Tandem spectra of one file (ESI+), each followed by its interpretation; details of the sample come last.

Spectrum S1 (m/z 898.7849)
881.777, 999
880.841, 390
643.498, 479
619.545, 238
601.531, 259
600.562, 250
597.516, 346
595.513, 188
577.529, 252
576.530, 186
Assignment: Tentative composition C57H104NO6+. RT = 4121 s

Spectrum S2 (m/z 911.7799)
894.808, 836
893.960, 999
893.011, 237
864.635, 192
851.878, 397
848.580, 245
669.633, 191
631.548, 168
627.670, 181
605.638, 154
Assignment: Tentative composition C57H103N2O6+. This ion alone may not settle the call. RT = 4123 s

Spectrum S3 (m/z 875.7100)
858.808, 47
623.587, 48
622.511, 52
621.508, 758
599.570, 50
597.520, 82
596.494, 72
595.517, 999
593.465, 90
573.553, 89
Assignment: The ion is C55H96NaO6+. This scan alone may not settle the call. RT = 4125 s

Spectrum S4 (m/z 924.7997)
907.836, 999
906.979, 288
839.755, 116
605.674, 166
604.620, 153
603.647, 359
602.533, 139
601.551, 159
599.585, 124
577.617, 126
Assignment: Tentative composition C59H106NO6+. RT = 4128 s

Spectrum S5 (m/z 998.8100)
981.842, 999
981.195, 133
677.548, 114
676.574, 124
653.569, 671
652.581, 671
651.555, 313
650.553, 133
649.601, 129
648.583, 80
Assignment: Tentative composition C65H106NO6+. The selected precursor is its M+2 isotope peak. Estimated probability 0.79. RT = 4129 s

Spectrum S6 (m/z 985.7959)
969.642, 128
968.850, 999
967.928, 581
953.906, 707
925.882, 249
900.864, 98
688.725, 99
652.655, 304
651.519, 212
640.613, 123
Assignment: Tentative composition C63H105N2O6+. This ion alone may not settle the call. RT = 4130 s

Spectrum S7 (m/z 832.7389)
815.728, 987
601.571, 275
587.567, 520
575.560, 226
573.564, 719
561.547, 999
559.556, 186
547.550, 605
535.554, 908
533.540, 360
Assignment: Tentative composition C52H98NO6+. RT = 4135 s

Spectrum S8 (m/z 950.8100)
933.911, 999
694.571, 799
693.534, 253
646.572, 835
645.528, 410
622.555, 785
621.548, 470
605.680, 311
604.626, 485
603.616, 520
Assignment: Tentative composition C59H109NNaO6+. This ion alone may not settle the call. RT = 4141 s

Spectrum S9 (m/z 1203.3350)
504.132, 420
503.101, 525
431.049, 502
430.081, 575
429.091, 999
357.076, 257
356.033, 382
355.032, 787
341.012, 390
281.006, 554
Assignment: Likely siloxane background ion. This scan alone may not settle the call. Estimated probability 0.93. RT = 4146 s

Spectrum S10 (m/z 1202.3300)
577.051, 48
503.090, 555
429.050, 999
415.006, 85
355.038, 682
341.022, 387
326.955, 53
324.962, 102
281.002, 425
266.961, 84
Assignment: Likely siloxane background ion. This scan alone may not settle the call. Estimated probability 0.93. RT = 4147 s

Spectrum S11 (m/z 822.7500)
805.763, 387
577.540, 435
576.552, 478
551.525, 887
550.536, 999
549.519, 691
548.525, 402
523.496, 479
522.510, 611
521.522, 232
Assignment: Tentative composition C51H100NO6+. This scan alone may not settle the call. RT = 4149 s

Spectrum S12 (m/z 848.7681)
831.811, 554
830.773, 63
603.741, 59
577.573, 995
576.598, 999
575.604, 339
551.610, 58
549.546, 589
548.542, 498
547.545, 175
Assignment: The ion is C53H102NO6+. This scan alone may not settle the call. RT = 4152 s

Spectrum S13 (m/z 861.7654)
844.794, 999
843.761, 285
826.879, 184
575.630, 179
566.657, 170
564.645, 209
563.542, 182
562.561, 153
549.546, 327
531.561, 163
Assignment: The ion is C53H101N2O6+. This ion alone may not settle the call. RT = 4157 s

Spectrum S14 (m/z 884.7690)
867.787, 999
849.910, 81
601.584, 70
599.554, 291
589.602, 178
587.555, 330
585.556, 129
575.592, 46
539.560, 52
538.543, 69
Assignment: Tentative composition C56H102NO6+. This scan alone may not settle the call. Much of the strong signal is not assigned to this ion. RT = 4160 s

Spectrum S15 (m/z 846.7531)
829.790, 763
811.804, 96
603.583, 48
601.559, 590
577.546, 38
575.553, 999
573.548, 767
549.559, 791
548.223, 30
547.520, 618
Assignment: Tentative composition C53H100NO6+. This scan alone may not settle the call. RT = 4162 s

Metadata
Sample origin: Mus musculus
Instrument: LTQ Orbitrap Velos
Sample: time: 4 days; method: lipidomics LC-MS/MS positive mode, LTQ Orbitrap Velos; material: lung
Dataset: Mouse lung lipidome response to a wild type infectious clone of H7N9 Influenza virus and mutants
